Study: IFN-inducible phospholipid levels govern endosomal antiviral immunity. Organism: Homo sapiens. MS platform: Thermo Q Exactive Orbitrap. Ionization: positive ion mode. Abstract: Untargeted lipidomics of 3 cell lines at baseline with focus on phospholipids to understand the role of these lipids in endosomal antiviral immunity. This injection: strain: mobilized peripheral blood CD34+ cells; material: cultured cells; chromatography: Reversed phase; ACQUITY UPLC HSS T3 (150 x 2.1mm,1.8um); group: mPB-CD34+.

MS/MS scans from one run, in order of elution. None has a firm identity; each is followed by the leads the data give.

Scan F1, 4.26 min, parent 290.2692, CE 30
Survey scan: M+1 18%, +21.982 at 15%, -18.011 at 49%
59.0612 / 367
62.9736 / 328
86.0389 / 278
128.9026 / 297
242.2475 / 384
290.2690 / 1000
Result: Tentative composition C16H36NO3+. A better scan would help confirm this.

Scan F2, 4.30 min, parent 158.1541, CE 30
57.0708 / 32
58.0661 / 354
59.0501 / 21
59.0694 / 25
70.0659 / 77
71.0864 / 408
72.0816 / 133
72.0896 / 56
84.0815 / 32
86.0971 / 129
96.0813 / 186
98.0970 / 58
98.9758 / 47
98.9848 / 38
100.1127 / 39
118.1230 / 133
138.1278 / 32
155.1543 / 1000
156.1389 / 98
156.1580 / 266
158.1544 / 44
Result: Ion C9H20NO+, likely [M+H]+ of C9H19NO; structure open. Estimated probability 0.76. The spectrum may be mixed.

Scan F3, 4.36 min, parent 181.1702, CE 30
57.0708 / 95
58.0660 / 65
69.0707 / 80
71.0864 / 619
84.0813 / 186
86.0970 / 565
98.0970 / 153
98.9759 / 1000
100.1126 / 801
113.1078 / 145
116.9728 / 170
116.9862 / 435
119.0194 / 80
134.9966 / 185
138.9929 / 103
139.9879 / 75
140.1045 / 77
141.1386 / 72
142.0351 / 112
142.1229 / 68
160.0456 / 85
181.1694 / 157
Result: Tentative composition C11H21N2+. Estimated probability 0.79. The spectrum may be mixed.

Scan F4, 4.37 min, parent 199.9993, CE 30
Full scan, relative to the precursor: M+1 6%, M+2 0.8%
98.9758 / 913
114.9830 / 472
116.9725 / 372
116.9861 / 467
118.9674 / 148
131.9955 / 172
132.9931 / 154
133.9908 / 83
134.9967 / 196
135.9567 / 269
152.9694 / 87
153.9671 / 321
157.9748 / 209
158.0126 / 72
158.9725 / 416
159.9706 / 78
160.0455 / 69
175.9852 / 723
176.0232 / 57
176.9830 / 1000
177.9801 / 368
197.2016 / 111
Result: Likely inorganic or metal-containing ion. Estimated probability 0.80.

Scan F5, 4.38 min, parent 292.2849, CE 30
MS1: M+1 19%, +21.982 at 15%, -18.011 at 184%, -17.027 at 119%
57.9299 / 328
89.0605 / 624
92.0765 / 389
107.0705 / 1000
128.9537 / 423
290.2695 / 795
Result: Tentative composition C16H38NO3+. Another ion of the same compound would help confirm this.

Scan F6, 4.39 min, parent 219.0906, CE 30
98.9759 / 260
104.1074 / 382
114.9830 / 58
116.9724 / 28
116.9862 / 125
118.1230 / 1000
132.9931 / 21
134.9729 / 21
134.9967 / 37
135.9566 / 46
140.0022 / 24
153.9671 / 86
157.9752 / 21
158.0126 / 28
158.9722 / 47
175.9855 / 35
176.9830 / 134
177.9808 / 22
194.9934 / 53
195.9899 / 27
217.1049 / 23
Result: By mass alone: 118.1230 C6H16NO+, 104.1074 C5H14NO+. Often a marker: 104.1074 (choline); isomers are possible. Formula: undetermined. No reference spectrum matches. The spectrum may be mixed.

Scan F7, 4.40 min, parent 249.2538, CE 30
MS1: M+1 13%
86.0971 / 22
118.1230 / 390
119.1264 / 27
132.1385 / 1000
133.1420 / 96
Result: By mass alone: 132.1385 C7H18NO+, 118.1230 C6H16NO+. Formula: undetermined. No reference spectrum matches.

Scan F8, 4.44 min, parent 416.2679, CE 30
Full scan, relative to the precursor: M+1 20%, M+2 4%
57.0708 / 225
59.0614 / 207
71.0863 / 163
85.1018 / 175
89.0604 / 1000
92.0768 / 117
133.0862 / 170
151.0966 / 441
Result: Tentatively 2-[2-(2-dodecoxyethoxy)ethoxy]ethyl hydrogen sulfate, CCCCCCCCCCCCOCCOCCOCCOS(=O)(=O)O or a related isomer (C18H38O7S, [M+NH4]+). Estimated probability 0.65.
Structure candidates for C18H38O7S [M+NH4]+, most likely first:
2-[2-(2-dodecoxyethoxy)ethoxy]ethyl hydrogen sulfate, CCCCCCCCCCCCOCCOCCOCCOS(=O)(=O)O 0.65
none of these 0.35

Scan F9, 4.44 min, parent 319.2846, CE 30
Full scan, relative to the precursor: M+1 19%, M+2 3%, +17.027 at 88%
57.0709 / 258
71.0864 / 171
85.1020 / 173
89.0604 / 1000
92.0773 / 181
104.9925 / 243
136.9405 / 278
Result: Tentatively Triethylene Glycol Monododecyl Ether, CCCCCCCCCCCCOCCOCCOCCO or a related isomer (C18H38O4, [M+H]+). Likely class: Organooxygen compounds. Estimated probability 0.64.
Structure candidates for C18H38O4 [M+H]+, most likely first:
Triethylene Glycol Monododecyl Ether, CCCCCCCCCCCCOCCOCCOCCO 0.24
none of these 0.76

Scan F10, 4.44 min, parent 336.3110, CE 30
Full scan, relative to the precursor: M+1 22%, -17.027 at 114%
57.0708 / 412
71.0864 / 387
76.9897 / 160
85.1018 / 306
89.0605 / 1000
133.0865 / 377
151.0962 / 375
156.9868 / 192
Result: [M+NH4]+ of C18H38O4; probably Triethylene Glycol Monododecyl Ether, CCCCCCCCCCCCOCCOCCOCCO or a near isomer. Estimated probability 0.77.
Structure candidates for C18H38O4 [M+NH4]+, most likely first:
Triethylene Glycol Monododecyl Ether, CCCCCCCCCCCCOCCOCCOCCO 0.77
2-[2-[2-(10-methylundecoxy)ethoxy]ethoxy]ethanol, CC(C)CCCCCCCCCOCCOCCOCCO 0.03
none of these 0.20

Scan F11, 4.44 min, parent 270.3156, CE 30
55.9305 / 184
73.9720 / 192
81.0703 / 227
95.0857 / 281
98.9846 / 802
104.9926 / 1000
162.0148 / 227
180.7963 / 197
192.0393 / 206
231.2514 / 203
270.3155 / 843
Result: Tentative composition C18H40N+. Some main peaks are unassigned, so the spectrum may be mixed. The spectrum may be mixed.

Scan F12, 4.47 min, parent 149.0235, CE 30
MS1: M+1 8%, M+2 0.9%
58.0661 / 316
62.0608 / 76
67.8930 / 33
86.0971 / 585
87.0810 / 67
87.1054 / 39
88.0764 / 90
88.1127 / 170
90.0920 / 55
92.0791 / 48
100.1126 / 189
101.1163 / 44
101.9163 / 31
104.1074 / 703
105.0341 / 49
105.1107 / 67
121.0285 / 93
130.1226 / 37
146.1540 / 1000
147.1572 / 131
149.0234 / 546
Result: By mass alone: 121.0285 C7H5O2+. Formula: undetermined. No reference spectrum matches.

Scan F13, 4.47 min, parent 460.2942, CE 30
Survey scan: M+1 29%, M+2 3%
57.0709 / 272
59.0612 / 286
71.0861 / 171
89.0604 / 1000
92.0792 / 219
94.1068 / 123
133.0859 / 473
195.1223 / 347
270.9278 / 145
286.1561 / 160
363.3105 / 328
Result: Tentatively CCCCCCCCCCCCOCCOCCOCCOCCOS(=O)(=O)O or a related isomer (C20H42O8S, [M+NH4]+). Estimated probability 0.65.
Structure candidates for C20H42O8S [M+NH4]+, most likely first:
CCCCCCCCCCCCOCCOCCOCCOCCOS(=O)(=O)O 0.65
none of these 0.35

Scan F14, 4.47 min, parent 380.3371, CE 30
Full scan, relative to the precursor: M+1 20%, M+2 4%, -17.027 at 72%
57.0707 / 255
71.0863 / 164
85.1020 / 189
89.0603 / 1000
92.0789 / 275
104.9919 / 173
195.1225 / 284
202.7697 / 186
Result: Tentatively 3,6,9,12-Tetraoxatetracosan-1-ol, CCCCCCCCCCCCOCCOCCOCCOCCO or a related isomer (C20H42O5, [M+NH4]+). Estimated probability 0.63.
Structure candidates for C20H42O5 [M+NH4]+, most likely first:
3,6,9,12-Tetraoxatetracosan-1-ol, CCCCCCCCCCCCOCCOCCOCCOCCO 0.63
2-[2-[2-[2-(5-methylundecoxy)ethoxy]ethoxy]ethoxy]ethanol, CCCCCCC(C)CCCCOCCOCCOCCOCCO 0.05
none of these 0.32

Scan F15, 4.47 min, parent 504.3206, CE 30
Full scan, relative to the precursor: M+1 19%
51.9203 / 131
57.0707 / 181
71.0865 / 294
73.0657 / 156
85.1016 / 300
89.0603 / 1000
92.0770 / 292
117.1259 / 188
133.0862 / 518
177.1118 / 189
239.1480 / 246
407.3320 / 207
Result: Tentatively C12-alkyl-5-ethoxy-sulfate, CCCCCCCCCCCCOCCOCCOCCOCCOCCOS(=O)(=O)O or a related isomer (C22H46O9S, [M+NH4]+). Estimated probability 0.69.
Structure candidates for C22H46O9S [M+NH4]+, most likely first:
C12-alkyl-5-ethoxy-sulfate, CCCCCCCCCCCCOCCOCCOCCOCCOCCOS(=O)(=O)O 0.69
none of these 0.31

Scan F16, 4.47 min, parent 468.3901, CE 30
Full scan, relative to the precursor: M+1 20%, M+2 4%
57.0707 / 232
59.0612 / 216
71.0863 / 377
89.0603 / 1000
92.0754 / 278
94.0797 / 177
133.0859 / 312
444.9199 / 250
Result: Tentatively Hexaethylene glycol monododecyl ether, CCCCCCCCCCCCOCCOCCOCCOCCOCCOCCO or a related isomer (C24H50O7, [M+NH4]+). Estimated probability 0.56.
Structure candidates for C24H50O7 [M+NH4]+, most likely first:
Hexaethylene glycol monododecyl ether, CCCCCCCCCCCCOCCOCCOCCOCCOCCOCCO 0.56
none of these 0.44

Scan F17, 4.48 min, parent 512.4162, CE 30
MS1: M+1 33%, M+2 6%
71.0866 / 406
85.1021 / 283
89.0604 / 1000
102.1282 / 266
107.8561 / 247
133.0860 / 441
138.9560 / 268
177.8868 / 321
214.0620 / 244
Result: Tentative composition C26H58NO8+. Estimated probability 0.63.

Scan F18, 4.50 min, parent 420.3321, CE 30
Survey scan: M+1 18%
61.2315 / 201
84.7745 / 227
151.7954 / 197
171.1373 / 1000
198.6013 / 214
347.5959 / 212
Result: Composition C22H46NO6+; not identified further. A better scan would help confirm this. Some main peaks are unassigned, so the spectrum may be mixed.

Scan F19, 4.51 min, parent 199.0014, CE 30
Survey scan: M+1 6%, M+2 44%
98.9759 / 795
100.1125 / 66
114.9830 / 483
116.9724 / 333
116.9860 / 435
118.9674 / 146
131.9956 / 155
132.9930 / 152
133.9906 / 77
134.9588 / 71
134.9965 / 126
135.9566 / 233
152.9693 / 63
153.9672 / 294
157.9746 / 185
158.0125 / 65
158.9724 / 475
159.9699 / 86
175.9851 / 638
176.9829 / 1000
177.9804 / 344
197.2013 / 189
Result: Likely inorganic or metal-containing ion. Estimated probability 0.80.

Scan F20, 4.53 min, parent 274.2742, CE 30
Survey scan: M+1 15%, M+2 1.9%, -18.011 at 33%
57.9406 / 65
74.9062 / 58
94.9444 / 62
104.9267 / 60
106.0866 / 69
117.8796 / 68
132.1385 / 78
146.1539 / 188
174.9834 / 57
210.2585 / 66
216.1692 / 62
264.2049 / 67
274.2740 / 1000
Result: Composition C16H36NO2+; not identified further.

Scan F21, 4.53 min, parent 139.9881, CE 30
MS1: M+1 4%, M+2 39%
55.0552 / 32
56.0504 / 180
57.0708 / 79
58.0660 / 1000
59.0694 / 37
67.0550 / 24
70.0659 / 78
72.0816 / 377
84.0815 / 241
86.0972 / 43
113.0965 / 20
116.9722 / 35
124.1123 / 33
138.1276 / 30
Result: Formula: undetermined. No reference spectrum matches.

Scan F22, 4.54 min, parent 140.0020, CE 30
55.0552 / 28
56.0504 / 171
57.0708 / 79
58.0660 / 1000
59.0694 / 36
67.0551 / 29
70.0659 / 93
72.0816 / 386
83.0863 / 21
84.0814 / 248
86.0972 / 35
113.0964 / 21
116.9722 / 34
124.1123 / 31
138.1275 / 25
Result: Formula: undetermined. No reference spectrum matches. The spectrum may be mixed.
